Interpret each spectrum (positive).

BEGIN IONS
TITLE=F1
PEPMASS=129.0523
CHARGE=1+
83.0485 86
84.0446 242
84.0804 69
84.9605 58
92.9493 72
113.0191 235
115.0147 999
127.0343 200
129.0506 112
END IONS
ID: Probably not a sample metabolite as such: magnesium adduct ion, MgC6H10Na+. Estimated probability 0.62. RT 3.8 min.

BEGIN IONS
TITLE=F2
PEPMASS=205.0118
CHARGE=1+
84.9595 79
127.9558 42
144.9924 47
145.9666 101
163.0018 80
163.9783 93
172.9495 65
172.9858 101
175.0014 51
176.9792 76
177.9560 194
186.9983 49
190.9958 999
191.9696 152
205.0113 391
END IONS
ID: Reads as inorganic or metal-containing ion. Estimated probability 0.80. RT 3.8 min.

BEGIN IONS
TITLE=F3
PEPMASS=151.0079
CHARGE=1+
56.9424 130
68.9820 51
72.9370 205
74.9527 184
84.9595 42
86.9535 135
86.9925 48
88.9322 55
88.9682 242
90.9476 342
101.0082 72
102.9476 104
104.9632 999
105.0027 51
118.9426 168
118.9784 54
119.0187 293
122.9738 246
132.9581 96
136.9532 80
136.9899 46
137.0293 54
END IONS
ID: Reads as inorganic or metal-containing ion. Estimated probability 0.80. RT 3.8 min.

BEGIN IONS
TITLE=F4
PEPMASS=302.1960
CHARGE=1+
70.0647 34 C4H8N+
72.0806 91 C4H10N+
84.0442 65 C4H6NO+
84.9597 36
85.0648 34 C5H9O+
102.0553 32 C4H8NO2+
102.0912 31 C5H12NO+
123.1161 34 C9H15+
130.0491 52 C5H8NO3+
145.0491 183 C6H9O4+
147.0772 45
162.0757 191 C6H12NO4+
183.1126 171
189.0072 52
202.1068 636 C9H16NO4+
207.0177 71
211.1171 65
242.9277 41
246.1559 40
256.9008 32
260.9323 46
270.9183 51
286.1534 32
288.9293 137
302.1960 999 C15H28NO5+ (precursor)
END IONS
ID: Tentative composition C15H28NO5+. Estimated probability 0.68. RT 3.8 min.
Possible structures for C15H27NO5 [M+H]+ (probability): CC1(C)CC(O)CC(C)(C)N1CCOC(=O)CCC(=O)O: 32% | CC1(C)CC(O)CC(C)(C)N1C(CCCC(=O)O)C(=O)O (in silico): 6% | CC1(C)CC(O)CC(C)(C)N1CCOC(=O)CCOC=O: 5% | something else: 57%

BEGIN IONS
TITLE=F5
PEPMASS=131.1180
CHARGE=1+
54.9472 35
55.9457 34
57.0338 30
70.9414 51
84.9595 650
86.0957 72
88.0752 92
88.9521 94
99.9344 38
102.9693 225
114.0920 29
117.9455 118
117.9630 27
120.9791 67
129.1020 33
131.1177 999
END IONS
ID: Reads as inorganic or metal-containing ion. Estimated probability 0.80. RT 3.9 min.

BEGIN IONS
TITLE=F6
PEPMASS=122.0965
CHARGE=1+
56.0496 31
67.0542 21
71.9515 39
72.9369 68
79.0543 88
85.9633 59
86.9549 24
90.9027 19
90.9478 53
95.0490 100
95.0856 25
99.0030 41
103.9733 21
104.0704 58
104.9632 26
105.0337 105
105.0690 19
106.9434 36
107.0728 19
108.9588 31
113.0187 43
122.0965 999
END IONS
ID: Tentative composition C8H12N+. This scan alone may not settle the call. RT 3.9 min.

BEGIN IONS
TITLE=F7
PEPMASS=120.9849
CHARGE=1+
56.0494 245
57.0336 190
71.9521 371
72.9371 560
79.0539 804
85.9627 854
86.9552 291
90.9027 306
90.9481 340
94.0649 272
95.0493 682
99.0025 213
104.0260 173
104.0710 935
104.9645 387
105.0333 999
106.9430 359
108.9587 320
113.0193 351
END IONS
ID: No annotation. RT 3.9 min.

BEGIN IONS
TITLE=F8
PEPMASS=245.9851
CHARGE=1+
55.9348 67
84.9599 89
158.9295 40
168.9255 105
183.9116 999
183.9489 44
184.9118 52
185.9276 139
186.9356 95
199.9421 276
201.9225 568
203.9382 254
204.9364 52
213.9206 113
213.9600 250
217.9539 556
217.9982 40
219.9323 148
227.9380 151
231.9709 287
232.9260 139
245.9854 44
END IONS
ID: Reads as inorganic or metal-containing ion. Estimated probability 0.80. RT 3.9 min.

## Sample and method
Sample origin: Mus musculus
Instrument: Q Exactive HF
Material: pancreatic islets
Title: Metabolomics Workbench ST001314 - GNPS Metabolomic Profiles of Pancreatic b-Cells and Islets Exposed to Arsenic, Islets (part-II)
